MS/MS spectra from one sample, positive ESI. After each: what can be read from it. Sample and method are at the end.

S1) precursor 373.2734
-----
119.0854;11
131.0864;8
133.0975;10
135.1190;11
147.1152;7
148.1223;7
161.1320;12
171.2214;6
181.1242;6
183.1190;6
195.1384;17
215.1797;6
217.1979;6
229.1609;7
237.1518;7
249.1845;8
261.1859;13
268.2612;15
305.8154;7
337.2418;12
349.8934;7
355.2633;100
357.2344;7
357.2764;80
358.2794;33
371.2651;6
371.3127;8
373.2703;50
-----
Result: Mass differences fit H2O to 355.2633. Low-mass fragments fit 133.0975 C5H13N2O2+, 131.0864 C10H11+, 119.0854 C9H11+. Formula: undetermined. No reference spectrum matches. Eluted at 6.7 min.

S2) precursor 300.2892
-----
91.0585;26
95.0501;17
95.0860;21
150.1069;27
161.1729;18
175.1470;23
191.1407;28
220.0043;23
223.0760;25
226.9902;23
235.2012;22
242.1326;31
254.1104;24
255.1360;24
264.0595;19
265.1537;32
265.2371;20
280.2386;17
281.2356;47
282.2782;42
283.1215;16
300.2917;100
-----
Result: Ion formula C18H38NO2+; adduct and structure open. Much of the strong signal is not assigned to this ion. Eluted at 6.8 min.

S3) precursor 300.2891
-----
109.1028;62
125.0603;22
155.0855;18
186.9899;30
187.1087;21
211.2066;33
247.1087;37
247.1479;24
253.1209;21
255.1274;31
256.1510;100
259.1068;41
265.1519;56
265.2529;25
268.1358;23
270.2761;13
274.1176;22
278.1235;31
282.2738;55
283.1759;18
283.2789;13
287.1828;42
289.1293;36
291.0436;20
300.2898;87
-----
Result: Ion formula C18H38NO2+; adduct and structure open. Much of the strong signal is not assigned to this ion. Eluted at 6.8 min.

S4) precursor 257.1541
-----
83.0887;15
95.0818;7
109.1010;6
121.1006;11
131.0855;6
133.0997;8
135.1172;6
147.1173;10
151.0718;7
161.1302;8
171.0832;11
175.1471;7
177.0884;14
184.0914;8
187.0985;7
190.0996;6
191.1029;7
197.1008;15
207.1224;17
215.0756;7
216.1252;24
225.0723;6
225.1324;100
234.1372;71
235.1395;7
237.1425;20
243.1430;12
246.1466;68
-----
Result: Low-mass fragments fit 147.1173 C11H15+, 135.1172 C10H15+, 131.0855 C10H11+, 109.1010 C8H13+. Formula: undetermined. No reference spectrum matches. Eluted at 6.8 min.

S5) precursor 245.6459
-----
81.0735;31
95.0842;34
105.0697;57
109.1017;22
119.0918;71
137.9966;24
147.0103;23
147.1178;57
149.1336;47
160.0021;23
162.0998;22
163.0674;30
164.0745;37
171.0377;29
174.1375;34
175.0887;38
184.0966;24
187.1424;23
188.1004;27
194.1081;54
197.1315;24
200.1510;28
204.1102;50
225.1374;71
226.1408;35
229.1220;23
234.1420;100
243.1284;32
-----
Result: Formula: undetermined. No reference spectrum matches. Eluted at 6.8 min.

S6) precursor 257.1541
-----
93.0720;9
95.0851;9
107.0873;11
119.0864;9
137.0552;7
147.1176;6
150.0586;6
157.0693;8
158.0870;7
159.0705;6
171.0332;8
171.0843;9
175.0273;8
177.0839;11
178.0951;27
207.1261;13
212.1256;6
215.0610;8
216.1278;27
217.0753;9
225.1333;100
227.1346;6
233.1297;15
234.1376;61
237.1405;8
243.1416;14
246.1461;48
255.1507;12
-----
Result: Low-mass fragments fit 147.1176 C11H15+, 119.0864 C9H11+. Formula: undetermined. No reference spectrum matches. Eluted at 6.9 min.

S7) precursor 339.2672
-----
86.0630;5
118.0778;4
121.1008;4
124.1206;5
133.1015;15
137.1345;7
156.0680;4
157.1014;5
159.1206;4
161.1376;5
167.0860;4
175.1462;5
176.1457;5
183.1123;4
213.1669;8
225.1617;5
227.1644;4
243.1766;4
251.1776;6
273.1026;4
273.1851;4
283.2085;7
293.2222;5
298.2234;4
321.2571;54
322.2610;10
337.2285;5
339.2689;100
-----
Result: Tentative composition C24H35O+. Eluted at 6.9 min.

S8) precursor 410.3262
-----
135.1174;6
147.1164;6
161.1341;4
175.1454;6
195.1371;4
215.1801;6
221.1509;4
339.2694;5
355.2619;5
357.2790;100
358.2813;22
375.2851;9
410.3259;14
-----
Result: Tentatively ChenoDeoxyCholic acid, CC(CCC(=O)O)C1CCC2C3C(O)CC4CC(O)CCC4(C)C3CCC12C or a related isomer (C24H40O4, [M+NH4]+). This scan alone may not settle the call. Eluted at 6.9 min.
Candidates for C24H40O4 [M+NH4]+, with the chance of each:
ChenoDeoxyCholic acid, CC(CCC(=O)O)C1CCC2C3C(O)CC4CC(O)CCC4(C)C3CCC12C 6%
Hyodeoxycholic acid, CC(CCC(=O)O)C1CCC2C3CC(O)C4CC(O)CCC4(C)C3CCC12C 6%
Isodeoxycholic acid, CC(CCC(=O)O)C1CCC2C3C(O)CC4CCCCC4(C)C3CC(O)C12C 4%
Deoxycholic acid, CC(CCC(=O)O)C1CCC2C3CCC4CC(O)CCC4(C)C3CC(O)C12C 3%
not listed 81%
Peaks:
410.3259: C24H44NO4+ (precursor)
357.2790: C24H37O2+ (loss of 2 H2O + NH3)
339.2694: C24H35O+ (loss of H9NO3)
215.1801: C16H23+
147.1164: C11H15+
135.1174: C10H15+

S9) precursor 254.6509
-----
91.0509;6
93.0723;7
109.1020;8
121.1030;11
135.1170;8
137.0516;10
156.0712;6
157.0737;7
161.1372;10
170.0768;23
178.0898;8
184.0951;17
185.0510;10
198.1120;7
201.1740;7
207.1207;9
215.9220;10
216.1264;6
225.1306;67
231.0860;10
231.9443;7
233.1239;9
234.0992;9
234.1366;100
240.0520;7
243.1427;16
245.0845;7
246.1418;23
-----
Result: Formula: undetermined. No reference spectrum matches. Eluted at 6.9 min.

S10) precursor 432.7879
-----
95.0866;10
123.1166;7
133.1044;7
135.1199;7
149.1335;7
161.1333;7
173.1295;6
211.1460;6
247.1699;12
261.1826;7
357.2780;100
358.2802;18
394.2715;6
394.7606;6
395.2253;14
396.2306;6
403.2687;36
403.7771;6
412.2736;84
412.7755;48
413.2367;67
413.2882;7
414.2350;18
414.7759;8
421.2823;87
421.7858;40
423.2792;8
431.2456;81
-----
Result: Low-mass fragments fit 173.1295 C8H17N2O2+, 161.1333 C12H17+, 149.1335 C11H17+, 123.1166 C9H15+. Formula: undetermined. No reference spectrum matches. Eluted at 6.9 min.

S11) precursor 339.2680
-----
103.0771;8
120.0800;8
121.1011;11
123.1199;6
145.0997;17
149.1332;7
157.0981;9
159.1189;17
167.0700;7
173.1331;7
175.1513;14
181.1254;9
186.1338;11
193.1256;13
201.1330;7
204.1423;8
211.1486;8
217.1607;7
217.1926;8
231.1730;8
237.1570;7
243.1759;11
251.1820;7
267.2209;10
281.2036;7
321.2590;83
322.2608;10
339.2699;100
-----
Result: Tentative composition C24H35O+. Eluted at 6.9 min.

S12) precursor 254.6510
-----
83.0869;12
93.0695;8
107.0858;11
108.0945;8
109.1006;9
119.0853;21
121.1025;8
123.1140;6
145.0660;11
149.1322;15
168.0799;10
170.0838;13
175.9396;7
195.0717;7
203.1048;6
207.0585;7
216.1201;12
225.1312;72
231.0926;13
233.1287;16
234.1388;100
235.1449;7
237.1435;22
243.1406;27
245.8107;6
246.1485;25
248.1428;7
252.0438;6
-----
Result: Formula: undetermined. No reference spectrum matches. Eluted at 6.9 min.

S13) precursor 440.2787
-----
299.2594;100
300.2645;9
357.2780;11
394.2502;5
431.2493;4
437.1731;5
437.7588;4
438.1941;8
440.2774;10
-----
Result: Tentative composition C27H38NO4+. Eluted at 7.0 min.

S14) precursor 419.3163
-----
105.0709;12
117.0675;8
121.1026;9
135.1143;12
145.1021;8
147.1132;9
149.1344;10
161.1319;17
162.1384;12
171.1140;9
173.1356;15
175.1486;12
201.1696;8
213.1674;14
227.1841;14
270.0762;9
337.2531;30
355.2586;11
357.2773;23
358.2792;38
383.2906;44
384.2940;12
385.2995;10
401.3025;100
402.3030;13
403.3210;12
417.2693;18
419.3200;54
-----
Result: Low-mass fragments fit 147.1132 C6H15N2O2+, 145.1021 C11H13+, 105.0709 C8H9+. Formula: undetermined. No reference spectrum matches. Eluted at 7.0 min.

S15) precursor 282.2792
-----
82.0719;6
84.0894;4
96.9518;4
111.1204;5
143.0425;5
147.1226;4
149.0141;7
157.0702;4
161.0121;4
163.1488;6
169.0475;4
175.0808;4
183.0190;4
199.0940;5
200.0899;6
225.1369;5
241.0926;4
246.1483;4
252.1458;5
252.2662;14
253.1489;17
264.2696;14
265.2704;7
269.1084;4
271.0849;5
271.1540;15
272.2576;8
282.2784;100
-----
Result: Tentative composition C18H36NO+. Eluted at 7.0 min.

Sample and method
Sample origin: Mus musculus
Instrument: maXis
Preparation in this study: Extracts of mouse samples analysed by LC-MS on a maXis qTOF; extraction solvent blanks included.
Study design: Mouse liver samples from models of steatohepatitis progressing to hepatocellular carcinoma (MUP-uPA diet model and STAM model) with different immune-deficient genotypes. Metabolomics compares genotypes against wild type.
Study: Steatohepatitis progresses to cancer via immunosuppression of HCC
Tags: HCC, NAFLD, NASH
Repository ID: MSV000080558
